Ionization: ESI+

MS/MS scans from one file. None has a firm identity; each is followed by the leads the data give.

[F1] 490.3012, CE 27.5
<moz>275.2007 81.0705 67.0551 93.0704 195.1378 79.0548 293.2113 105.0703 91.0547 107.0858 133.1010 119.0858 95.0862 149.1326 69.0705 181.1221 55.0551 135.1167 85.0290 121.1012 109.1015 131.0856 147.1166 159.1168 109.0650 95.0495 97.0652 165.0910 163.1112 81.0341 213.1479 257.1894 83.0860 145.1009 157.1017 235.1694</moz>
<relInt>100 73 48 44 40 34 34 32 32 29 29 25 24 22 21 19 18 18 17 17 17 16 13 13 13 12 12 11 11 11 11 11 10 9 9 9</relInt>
<ann>"" "C6H9+" "C5H7+" "C7H9+" "C12H19O2+" "C6H7+" "C18H29O3+" "C8H9+" "C7H7+" "C8H11+" "C10H13+" "C9H11+" "C7H11+" "C11H17+" "C5H9+" "C11H17O2+" "C4H7+" "C10H15+" "C4H5O2+" "C9H13+" "C8H13+" "C10H11+" "C11H15+" "C12H15+" "C7H9O+" "C6H7O+" "C6H9O+" "C10H13O2+" "C11H15O+" "C5H5O+" "" "" "C6H11+" "C11H13+" "C12H13+" "C15H23O2+"</ann>
Call: Tentative composition C24H44NO9+.

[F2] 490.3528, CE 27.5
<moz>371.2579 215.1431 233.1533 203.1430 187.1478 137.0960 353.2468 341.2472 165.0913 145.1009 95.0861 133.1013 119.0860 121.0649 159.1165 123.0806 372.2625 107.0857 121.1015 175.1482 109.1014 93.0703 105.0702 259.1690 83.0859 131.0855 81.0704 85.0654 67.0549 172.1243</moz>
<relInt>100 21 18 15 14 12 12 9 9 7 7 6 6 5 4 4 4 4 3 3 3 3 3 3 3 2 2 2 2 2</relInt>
<ann>"C24H35O3+" "C15H19O+" "C15H21O2+" "C14H19O+" "C14H19+" "C9H13O+" "" "C23H33O2+" "C10H13O2+" "C11H13+" "C7H11+" "C10H13+" "C9H11+" "C8H9O+" "C12H15+" "C8H11O+" "" "C8H11+" "" "" "" "" "" "" "" "" "" "" "" ""</ann>
Call: Tentative composition C29H48NO5+.

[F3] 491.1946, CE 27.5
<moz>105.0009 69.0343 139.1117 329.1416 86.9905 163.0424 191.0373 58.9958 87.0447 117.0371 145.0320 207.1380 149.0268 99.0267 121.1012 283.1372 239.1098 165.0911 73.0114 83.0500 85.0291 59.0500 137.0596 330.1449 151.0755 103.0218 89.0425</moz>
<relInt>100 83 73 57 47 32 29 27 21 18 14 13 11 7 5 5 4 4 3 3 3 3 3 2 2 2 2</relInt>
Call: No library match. No confident formula. Precursor loses C6H10O5 to 329.1416. By mass alone: 139.1117 C9H15O+, 121.1012 C9H13+, 87.0447 C4H7O2+.

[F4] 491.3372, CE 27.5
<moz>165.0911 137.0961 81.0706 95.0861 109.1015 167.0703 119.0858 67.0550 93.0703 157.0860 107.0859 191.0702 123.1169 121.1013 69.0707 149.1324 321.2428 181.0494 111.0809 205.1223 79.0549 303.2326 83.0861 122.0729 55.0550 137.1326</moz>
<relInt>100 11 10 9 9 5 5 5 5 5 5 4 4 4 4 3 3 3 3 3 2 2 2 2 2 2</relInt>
<ann>"C10H13O2+" "C9H13O+" "C6H9+" "C7H11+" "C8H13+" "C9H11O3+" "C9H11+" "C5H7+" "C7H9+" "C8H13O3+" "C8H11+" "C11H11O3+" "" "" "" "" "" "" "" "" "" "" "" "" "" ""</ann>
Call: C29H47O6+; most likely C29H46O6 as [M+H]+. No structure assigned. Class: Prenol lipids.
Chance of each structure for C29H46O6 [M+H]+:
  Cc1c(C)c2c(c(C)c1O)CCC(C)(CCCC(C)CCCC(C)CCCC(C(=O)O)C(=O)O)O2 (in silico), p=0.09
  Cc1c(C)c2c(c(C)c1O)CCC(C)(CCCC(C)CCCC(CCCC(C)C(=O)O)C(=O)O)O2 (in silico), p=0.04
  Cc1c(C)c2c(c(C)c1O)CCC(C)(CCCC(CCCC(C)CCCC(C)C(=O)O)C(=O)O)O2 (in silico), p=0.03
  not listed, p=0.84

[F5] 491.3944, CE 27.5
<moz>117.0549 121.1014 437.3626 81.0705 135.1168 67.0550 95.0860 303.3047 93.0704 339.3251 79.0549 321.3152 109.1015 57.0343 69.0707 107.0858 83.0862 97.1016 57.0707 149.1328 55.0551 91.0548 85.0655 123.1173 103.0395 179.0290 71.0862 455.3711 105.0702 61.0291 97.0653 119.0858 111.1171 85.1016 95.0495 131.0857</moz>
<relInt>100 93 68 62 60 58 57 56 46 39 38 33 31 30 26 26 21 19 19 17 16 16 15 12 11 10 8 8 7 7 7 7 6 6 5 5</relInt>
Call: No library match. Candidate ion formulas, none certain: C27H55O7+, score 0.38. Precursor loses 3 H2O to 437.3626. By mass alone: 149.1328 C11H17+, 135.1168 C10H15+, 131.0857 C10H11+, 123.1173 C9H15+, 121.1014 C9H13+, 119.0858 C9H11+, 117.0549 C5H9O3+, 111.1171 C8H15+, 109.1015 C8H13+, 107.0858 C8H11+, 105.0702 C8H9+, 103.0395 C4H7O3+, 97.1016 C7H13+, 97.0653 C6H9O+, 95.0860 C7H11+, 95.0495 C6H7O+, 93.0704 C7H9+, 91.0548 C7H7+, 85.1016 C6H13+, 83.0862 C6H11+. Commonly read as 91.0548 (benzyl or tropylium), though other structures fit.

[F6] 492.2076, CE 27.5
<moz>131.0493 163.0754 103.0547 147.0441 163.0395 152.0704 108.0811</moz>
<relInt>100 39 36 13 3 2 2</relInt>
<ann>"C9H7O+" "C10H11O2+" "C8H7+" "C9H7O2+" "" "" ""</ann>
Call: [M+NH4]+ of C21H30O12; a weak lead is COc1cc(C=CCO)ccc1OC1OC(COC2OCC(O)(CO)C2O)C(O)C(O)C1O or something close to it.
Chance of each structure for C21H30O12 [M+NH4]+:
  COc1cc(C=CCO)ccc1OC1OC(CO)C(O)C(OC2OCC(O)(CO)C2O)C1O, p=0.06
  COc1cc(C=CCOC2OC(COC3OCC(O)(CO)C3O)C(O)C(O)C2O)ccc1O, p=0.04
  COc1cc(C=CCO)ccc1OC1OC(COC2OCC(O)(CO)C2O)C(O)C(O)C1O, p=0.04
  not listed, p=0.86

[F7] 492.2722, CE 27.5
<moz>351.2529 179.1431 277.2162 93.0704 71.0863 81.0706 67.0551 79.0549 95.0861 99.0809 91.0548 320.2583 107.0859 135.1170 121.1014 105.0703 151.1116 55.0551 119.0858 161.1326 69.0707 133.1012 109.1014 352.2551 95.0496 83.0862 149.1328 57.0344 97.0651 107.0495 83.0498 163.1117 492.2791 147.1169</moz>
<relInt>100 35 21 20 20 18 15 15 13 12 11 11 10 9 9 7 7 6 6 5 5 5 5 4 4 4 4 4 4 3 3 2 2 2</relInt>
<ann>"C21H35O4+" "C12H19O+" "C18H29O2+" "C7H9+" "C5H11+" "C6H9+" "C5H7+" "C6H7+" "C7H11+" "C6H11O+" "C7H7+" "C20H34NO2+" "C8H11+" "C10H15+" "C9H13+" "C8H9+" "C10H15O+" "C4H7+" "C9H11+" "C12H17+" "C5H9+" "C10H13+" "C8H13+" "" "C6H7O+" "" "" "" "" "" "" "" "" ""</ann>
Call: A weak lead: LPE 18:3;O, C23H42NO8P, [M+H]+.

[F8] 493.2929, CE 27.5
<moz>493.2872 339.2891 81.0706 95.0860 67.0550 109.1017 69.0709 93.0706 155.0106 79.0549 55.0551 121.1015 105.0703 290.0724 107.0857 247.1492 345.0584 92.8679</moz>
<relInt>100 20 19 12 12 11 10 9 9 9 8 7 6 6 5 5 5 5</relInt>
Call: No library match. No confident formula. By mass alone: 121.1015 C9H13+, 109.1017 C8H13+, 107.0857 C8H11+, 105.0703 C8H9+, 95.0860 C7H11+.

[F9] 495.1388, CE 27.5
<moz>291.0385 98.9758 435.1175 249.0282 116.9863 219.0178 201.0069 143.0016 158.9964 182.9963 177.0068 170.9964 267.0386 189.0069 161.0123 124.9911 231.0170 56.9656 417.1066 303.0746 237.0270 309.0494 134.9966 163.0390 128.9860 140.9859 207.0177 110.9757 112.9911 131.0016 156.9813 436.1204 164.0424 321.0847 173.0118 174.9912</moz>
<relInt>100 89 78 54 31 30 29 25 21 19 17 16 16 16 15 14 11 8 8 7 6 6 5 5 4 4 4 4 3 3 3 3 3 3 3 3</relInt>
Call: Reads as calcium adduct ion (CaC16H29N3O12+).

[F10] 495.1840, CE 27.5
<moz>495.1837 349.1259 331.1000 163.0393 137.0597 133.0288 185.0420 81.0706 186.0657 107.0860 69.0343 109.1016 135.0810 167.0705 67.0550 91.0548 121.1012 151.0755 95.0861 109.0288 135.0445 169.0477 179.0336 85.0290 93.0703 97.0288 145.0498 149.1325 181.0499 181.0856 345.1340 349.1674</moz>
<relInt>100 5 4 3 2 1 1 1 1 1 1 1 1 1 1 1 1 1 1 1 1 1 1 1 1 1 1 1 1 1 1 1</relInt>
<ann>"precursor" "C16H22NaO7+" "C12H20NaO9+" "C9H7O3+" "C8H9O2+" "C8H5O2+" "C6H10NaO5+" "C6H9+" "C10H11NaO2+•" "C8H11+" "C4H5O+" "C8H13+" "C9H11O+" "C9H11O3+" "C5H7+" "C7H7+" "C9H13+" "C9H11O2+" "C7H11+" "C6H5O2+" "C8H7O2+" "C6H10NaO4+" "C9H7O4+" "C4H5O2+" "C7H9+" "C5H5O2+" "C6H9O4+" "C11H17+" "C9H9O4+" "C10H13O3+" "C19H21O6+" ""</ann>
Call: C22H32NaO11+; most likely C22H32O11 as [M+Na]+. No structure assigned.
Chance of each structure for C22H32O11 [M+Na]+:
  Eugenol rutinoside, C=CCc1ccc(OC2OC(COC3OC(C)C(O)C(O)C3O)C(O)C(O)C2O)c(OC)c1, p=0.26
  C=CCc1ccc(OC2OC(CO)C(O)C(O)C2OC2OC(C)C(O)C(O)C2O)c(OC)c1, p=0.08
  not listed, p=0.66

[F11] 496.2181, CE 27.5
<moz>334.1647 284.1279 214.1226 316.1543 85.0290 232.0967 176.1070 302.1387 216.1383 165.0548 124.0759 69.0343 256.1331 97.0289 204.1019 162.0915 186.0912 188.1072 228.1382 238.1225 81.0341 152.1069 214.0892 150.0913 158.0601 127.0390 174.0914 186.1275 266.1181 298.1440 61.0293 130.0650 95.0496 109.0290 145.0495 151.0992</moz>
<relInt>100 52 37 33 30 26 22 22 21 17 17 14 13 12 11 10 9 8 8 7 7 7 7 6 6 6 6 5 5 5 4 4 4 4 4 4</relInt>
<ann>"C18H24NO5+" "C17H18NO3+" "C14H16NO+" "C18H22NO4+" "C4H5O2+" "C13H14NO3+" "C11H14NO+" "C17H20NO4+" "C14H18NO+" "C9H9O3+" "C7H10NO+" "C4H5O+" "C16H18NO2+" "C5H5O2+" "C12H14NO2+" "C10H12NO+" "C12H12NO+" "C12H14NO+" "C15H18NO+" "C16H16NO+" "C5H5O+" "C9H14NO+" "" "C9H12NO+" "C10H8NO+" "C6H7O3+" "C11H12NO+" "C13H16N+" "C17H16NO2+" "C18H20NO3+" "C2H5O2+" "C9H8N+" "C6H7O+" "C6H5O2+" "C6H9O4+" ""</ann>
Call: [M+H]+ of C24H33NO10; a weak lead is C=CC1C(OC2OC(CO)C(O)C(O)C2O)OC=C(C(=O)OC)C1C=CC1=CN(CCO)CC=C1 or something close to it. Class: Prenol lipids.
Chance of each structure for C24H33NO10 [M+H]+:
  C=CC1C(OC2OC(CO)C(O)C(O)C2O)OC=C(C(=O)OC)C1C=CC1=CN(CCO)CC=C1, p=0.55
  not listed, p=0.45

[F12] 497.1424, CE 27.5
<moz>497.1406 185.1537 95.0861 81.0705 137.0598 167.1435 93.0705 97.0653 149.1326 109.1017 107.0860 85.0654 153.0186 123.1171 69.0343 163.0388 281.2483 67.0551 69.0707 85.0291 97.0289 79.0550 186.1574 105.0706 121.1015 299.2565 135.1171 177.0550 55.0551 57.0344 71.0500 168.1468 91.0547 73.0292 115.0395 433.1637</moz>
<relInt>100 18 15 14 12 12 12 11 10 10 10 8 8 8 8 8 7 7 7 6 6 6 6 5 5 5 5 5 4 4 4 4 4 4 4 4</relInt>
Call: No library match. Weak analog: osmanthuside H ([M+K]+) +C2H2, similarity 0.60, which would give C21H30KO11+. Candidate ion formulas, none certain: C19H30O13P+, score 0.58; C24H26NaO10+, score 0.12. Assuming C19H30O13P+: peaks explained: 185.1537 C11H21O2+, 177.0550 C10H9O3+, 167.1435 C11H19O+, 163.0388 C9H7O3+, 153.0186 C7H5O4+, 149.1326 C11H17+, 137.0598 C8H9O2+, 135.1171 C10H15+, 123.1171 C9H15+, 121.1015 C9H13+, 115.0395 C5H7O3+, 109.1017 C8H13+, 107.0860 C8H11+, 105.0706 C8H9+, 97.0653 C6H9O+, 97.0289 C5H5O2+, 95.0861 C7H11+, 93.0705 C7H9+, 91.0547 C7H7+, 85.0654 C5H9O+, 85.0291 C4H5O2+, 81.0705 C6H9+, 79.0550 C6H7+, 73.0292 C3H5O2+, 71.0500 C4H7O+, 69.0707 C5H9+, 69.0343 C4H5O+, 67.0551 C5H7+, 57.0344 C3H5O+, 55.0551 C4H7+.

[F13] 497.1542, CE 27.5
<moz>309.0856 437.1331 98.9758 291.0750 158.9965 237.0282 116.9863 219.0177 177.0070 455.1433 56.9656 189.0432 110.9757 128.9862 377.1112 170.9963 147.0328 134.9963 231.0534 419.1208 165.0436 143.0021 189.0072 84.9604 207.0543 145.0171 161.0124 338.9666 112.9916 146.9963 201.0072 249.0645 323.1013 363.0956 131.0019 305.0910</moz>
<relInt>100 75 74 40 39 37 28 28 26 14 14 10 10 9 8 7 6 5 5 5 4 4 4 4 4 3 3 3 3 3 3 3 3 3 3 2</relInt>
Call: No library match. No confident formula. Precursor loses C2H2O to 455.1433, C2H4O2 to 437.1331.

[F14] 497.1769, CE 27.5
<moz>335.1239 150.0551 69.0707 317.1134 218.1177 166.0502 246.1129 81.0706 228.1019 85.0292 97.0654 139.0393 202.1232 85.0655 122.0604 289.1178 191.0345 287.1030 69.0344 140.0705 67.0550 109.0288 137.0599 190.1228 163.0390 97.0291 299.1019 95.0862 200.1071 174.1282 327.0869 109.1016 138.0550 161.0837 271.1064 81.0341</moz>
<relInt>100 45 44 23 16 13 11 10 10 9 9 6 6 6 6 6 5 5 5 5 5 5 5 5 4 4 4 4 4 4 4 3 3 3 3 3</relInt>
<ann>"C16H19N2O6+" "C8H8NO2+" "C5H9+" "C16H17N2O5+" "C13H16NO2+" "C8H8NO3+" "C14H16NO3+" "C6H9+" "C14H14NO2+" "C4H5O2+" "C6H9O+" "C7H7O3+" "C13H16NO+" "C5H9O+" "C7H8NO+" "" "C10H7O4+" "C15H15N2O4+" "C4H5O+" "C7H10NO2+" "C5H7+" "C6H5O2+" "C8H9O2+" "C12H16NO+" "C9H7O3+" "C5H5O2+" "" "C7H11+" "C13H14NO+" "C12H16N+" "" "" "" "" "" ""</ann>
Call: Tentative composition C22H29N2O11+.

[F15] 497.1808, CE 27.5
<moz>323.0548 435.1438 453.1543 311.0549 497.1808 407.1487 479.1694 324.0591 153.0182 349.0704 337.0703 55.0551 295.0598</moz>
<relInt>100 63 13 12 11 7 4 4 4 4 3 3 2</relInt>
<ann>"C18H11O6+" "C25H23O7+ loss of C2H6O2" "C25H25O8+ loss of C2H4O" "C17H11O6+" "precursor" "C24H23O6+ loss of C3H6O3" "" "" "" "" "" "" ""</ann>
Call: Tentative composition C27H29O9+.

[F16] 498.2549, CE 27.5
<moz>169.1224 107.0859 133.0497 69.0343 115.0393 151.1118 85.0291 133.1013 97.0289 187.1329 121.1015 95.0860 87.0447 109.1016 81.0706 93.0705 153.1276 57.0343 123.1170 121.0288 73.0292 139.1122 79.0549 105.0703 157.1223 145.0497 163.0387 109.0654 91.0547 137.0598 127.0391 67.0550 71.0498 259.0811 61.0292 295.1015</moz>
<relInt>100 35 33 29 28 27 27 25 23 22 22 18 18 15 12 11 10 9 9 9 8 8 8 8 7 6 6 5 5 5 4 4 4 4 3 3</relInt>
<ann>"C10H17O2+" "C8H11+" "C5H9O4+" "C4H5O+" "C5H7O3+" "C10H15O+" "C4H5O2+" "C10H13+" "C5H5O2+" "C10H19O3+" "C9H13+" "C7H11+" "C4H7O2+" "C8H13+" "C6H9+" "C7H9+" "C10H17O+" "C3H5O+" "C9H15+" "C7H5O2+" "C3H5O2+" "C9H15O+" "C6H7+" "C8H9+" "C9H17O2+" "C6H9O4+" "C9H7O3+" "C7H9O+" "C7H7+" "C8H9O2+" "C6H7O3+" "C5H7+" "" "" "" ""</ann>
Call: C21H40NO12+; most likely C21H36O12 as [M+NH4]+. No structure assigned.
